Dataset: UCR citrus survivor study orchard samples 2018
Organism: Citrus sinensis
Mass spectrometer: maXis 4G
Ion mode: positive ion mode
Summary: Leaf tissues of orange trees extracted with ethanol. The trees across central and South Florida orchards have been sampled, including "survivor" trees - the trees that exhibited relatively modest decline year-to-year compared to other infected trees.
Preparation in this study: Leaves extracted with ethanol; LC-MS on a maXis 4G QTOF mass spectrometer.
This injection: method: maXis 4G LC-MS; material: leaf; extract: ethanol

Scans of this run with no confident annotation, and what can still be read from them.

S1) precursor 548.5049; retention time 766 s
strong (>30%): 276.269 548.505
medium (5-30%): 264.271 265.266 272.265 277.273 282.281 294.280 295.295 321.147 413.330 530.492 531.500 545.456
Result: Likely the lipid Cer 35:3;O2 (C35H65NO3, [M+H]+).
Assigned peaks: 548.505 C35H66NO3+ (precursor); 531.500 C35H65NO2+•; 530.492 C35H64NO2+ loss of H2O; 294.280 C19H36NO+; 282.281 C18H36NO+; 276.269 C19H34N+

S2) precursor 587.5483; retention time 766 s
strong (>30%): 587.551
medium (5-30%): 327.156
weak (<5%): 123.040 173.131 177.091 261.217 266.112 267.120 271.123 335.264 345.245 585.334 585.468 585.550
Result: Best ion formula, uncertain: C36H72N2NaO2+. Another ion of the same compound would help confirm this.

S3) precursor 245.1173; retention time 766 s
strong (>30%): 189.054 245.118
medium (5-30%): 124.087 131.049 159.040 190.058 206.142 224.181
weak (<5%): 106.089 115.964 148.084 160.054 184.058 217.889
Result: [M+H]+ of C15H16O3; best candidate, uncertain: Osthole, COc1ccc2ccc(=O)oc2c1CC=C(C)C. Likely class: Coumarins and derivatives.
Assigned peaks: 245.118 C15H17O3+ (precursor); 189.054 C11H9O3+ loss of C4H8; 131.049 C9H7O+
Chance of each structure for C15H16O3 [M+H]+: Osthole, COc1ccc2ccc(=O)oc2c1CC=C(C)C (0.57); not listed (0.43)

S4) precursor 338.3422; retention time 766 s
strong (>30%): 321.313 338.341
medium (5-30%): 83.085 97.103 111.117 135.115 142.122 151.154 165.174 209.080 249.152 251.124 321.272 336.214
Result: Best ion formula, uncertain: C22H44NO+.

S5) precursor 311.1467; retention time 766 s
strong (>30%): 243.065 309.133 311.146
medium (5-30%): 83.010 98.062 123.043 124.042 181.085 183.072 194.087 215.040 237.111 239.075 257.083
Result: Best ion formula, uncertain: C14H24NaO6+. A better scan would help confirm this.

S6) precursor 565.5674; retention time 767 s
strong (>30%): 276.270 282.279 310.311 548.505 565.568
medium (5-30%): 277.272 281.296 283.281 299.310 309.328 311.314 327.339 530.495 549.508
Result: [M+H]+ of C36H72N2O2; a weak lead is N-[2-(hexadecanoylamino)ethyl]octadecanamide, CCCCCCCCCCCCCCCCCC(=O)NCCNC(=O)CCCCCCCCCCCCCCC or something close to it.

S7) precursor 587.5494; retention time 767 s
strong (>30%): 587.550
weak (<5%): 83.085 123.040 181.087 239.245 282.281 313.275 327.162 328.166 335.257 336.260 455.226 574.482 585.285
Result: Best ion formula, uncertain: C36H72N2NaO2+. Another ion of the same compound would help confirm this.

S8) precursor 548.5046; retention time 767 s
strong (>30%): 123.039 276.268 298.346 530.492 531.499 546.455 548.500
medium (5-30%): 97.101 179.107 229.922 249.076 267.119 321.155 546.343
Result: Fragments with one fitting formula: 97.101 C7H13+.

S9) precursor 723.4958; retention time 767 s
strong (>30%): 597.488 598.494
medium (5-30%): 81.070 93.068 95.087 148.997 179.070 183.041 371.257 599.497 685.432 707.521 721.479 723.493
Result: Ion C41H72O8P+, likely [M+H]+ of C41H71O8P; structure open. Likely class: Glycerophospholipids.
Assigned peaks: 723.493 C41H72O8P+ (precursor); 179.070 C10H11O3+; 81.070 C6H9+
Chance of each structure for C41H71O8P [M+H]+: CCC=CCC=CCC=CCC=CCCCCCCCCC(=O)OC(COC(=O)CCCCCCCC=CCCCC)COP(=O)(O)OCC (0.09); CCC=CCC=CCC=CCCCCCCCCCC(=O)OC(COC(=O)CCCCCCCC=CCC=CCCC)COP(=O)(O)OCC (0.09); CCC=CCC=CCC=CCCCCCC(=O)OC(COC(=O)CCCCCCCCCC=CCC=CCCCCC)COP(=O)(O)OCC (0.08); CCC=CCC=CCC=CCCCCCCCC(=O)OC(COC(=O)CCCCCCCC=CCC=CCCCCC)COP(=O)(O)OCC (0.07); CCC=CCC=CCC=CCC=CCCCCCCC(=O)OC(COC(=O)CCCCCCCC=CCCCCCC)COP(=O)(O)OCC (0.06); not listed (0.61)

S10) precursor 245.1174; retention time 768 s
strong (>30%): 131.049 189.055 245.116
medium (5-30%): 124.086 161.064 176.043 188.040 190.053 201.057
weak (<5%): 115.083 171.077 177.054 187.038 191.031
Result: Precursor loses C4H8 to 189.055. Formula candidates: C15H17O3+ 0.33. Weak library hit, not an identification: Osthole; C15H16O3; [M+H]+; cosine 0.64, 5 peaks.

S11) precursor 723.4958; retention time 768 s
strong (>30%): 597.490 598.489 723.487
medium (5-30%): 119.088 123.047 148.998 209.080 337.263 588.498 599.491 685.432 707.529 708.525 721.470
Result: Ion C41H72O8P+, likely [M+H]+ of C41H71O8P; structure open. Likely class: Glycerophospholipids.
Assigned peaks: 597.490 C39H65O4+
Chance of each structure for C41H71O8P [M+H]+: CCC=CCC=CCC=CCCCCCCCCCC(=O)OC(COC(=O)CCCCCCCC=CCC=CCCC)COP(=O)(O)OCC (0.10); CCC=CCC=CCC=CCC=CCCCCCCCCC(=O)OC(COC(=O)CCCCCCCC=CCCCC)COP(=O)(O)OCC (0.08); CCC=CCC=CCC=CCCCCCC(=O)OC(COC(=O)CCCCCCCCCC=CCC=CCCCCC)COP(=O)(O)OCC (0.08); CCC=CCC=CCC=CCCCCCCCC(=O)OC(COC(=O)CCCCCCCC=CCC=CCCCCC)COP(=O)(O)OCC (0.07); CCC=CCC=CCC=CCC=CCCCCC(=O)OC(COC(=O)CCCCCCCC=CCCCCCCCC)COP(=O)(O)OCC (0.07); not listed (0.60)

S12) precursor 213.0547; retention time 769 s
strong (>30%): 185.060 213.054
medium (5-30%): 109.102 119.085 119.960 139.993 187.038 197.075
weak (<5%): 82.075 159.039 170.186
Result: Best ion formula, uncertain: C13H9O3+.

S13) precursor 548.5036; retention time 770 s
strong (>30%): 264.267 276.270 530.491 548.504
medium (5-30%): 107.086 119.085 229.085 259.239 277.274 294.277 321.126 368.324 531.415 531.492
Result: Ion formula C35H66NO3+; adduct and structure open.

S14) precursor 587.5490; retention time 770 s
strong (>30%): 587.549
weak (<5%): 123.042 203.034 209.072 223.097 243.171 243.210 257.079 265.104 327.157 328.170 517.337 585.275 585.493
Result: Best ion formula, uncertain: C36H72N2NaO2+. Another ion of the same compound would help confirm this.

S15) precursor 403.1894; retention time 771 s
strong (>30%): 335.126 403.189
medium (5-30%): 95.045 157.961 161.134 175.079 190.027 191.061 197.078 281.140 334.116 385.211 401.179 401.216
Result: Best ion formula, uncertain: C24H28NaO4+. A better scan would help confirm this.
